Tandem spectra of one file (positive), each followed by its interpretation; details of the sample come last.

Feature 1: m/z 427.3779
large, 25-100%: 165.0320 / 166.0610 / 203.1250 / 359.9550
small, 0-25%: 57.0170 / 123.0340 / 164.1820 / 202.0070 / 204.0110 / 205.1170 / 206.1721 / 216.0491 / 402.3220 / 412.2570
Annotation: Ion formula C26H51O4+; adduct and structure open. This scan alone may not settle the call. Some main peaks are unassigned, so the spectrum may be mixed. RT 32.6 min.

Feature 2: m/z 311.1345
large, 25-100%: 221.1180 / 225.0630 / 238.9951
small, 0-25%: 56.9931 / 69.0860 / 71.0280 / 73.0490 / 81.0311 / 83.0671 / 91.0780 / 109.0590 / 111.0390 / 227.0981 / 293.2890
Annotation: Reads as siloxane background ion. This scan alone may not settle the call. RT 32.7 min.

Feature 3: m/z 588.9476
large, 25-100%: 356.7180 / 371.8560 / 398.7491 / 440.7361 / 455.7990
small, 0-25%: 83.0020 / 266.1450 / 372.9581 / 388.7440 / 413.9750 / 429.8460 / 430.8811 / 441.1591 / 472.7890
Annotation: Reads as inorganic or metal-containing ion. RT 32.6 min.

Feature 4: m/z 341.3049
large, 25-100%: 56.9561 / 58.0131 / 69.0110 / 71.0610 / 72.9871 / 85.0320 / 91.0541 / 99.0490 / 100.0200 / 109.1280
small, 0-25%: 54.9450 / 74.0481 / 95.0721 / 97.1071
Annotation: Formula: undetermined. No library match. RT 32.6 min.

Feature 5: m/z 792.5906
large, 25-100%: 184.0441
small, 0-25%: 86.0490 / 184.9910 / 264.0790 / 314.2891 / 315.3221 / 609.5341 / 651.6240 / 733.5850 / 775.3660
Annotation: Ion formula probably C46H83NO7P+. RT 32.7 min.

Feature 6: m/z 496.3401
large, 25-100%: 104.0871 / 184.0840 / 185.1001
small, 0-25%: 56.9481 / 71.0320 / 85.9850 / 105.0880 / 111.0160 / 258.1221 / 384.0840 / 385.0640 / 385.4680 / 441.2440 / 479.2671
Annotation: Ion formula C24H51NO7P+; adduct and structure open. This scan alone may not settle the call. Some main peaks are unassigned, so the spectrum may be mixed. RT 32.7 min.

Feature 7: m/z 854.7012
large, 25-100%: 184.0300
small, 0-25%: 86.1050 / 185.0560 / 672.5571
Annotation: Ion formula probably C50H97NO7P+. This scan alone may not settle the call. RT 32.6 min.
Assigned peaks: 185.0560 = C5H14O5P+

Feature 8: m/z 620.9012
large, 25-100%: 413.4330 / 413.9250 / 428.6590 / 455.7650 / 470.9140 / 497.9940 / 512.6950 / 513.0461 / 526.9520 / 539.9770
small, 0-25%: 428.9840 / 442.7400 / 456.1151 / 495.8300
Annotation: Reads as inorganic or metal-containing ion. RT 32.7 min.

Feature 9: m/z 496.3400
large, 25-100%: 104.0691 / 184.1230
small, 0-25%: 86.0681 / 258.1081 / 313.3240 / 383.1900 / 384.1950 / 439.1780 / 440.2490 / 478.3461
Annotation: Ion formula C24H51NO7P+; adduct and structure open. This scan alone may not settle the call. RT 32.6 min.

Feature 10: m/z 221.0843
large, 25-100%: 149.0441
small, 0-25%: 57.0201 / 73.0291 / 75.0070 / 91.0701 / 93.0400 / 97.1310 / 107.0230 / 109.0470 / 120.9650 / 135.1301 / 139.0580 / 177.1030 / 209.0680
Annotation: Formula: undetermined. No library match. RT 32.6 min.

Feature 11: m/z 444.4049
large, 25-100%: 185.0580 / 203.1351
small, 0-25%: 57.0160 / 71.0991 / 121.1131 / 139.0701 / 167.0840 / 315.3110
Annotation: Ion formula probably C26H54NO4+. This scan alone may not settle the call. Some main peaks are unassigned, so the spectrum may be mixed. RT 32.7 min.

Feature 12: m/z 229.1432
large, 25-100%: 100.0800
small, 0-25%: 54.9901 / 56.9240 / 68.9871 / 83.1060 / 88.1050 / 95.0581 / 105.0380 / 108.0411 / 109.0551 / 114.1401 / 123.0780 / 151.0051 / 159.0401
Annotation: Ion formula probably C12H21O4+. This ion alone may not settle the call. Some main peaks are unassigned, so the spectrum may be mixed. RT 32.6 min.

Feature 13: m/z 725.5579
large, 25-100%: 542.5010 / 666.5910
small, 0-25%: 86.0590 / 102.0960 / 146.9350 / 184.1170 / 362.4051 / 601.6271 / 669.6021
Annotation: Formula candidates: C41H78N2O6P+, score 0.08. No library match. RT 32.6 min.

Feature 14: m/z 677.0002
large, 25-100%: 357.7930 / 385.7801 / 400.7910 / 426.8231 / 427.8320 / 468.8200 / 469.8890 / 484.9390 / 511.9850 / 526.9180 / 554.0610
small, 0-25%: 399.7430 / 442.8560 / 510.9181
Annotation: Reads as inorganic or metal-containing ion. RT 32.6 min.

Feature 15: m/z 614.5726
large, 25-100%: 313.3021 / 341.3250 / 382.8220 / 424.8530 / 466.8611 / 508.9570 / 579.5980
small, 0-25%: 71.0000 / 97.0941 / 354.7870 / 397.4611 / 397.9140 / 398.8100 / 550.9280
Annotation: Ion formula C37H76NO5+; adduct and structure open. This scan alone may not settle the call. Some main peaks are unassigned, so the spectrum may be mixed. RT 32.7 min.

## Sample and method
Species: Homo sapiens
MS platform: Orbitrap Eclipse
Method: MS/MS in quadrupole linear ion trap
Material: plasma (NIST SRM 1950 reference material)
Project: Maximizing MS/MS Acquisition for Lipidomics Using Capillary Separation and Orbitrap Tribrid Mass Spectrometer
Tags: lipidomics, nanoLC, tribrid instrument
Repository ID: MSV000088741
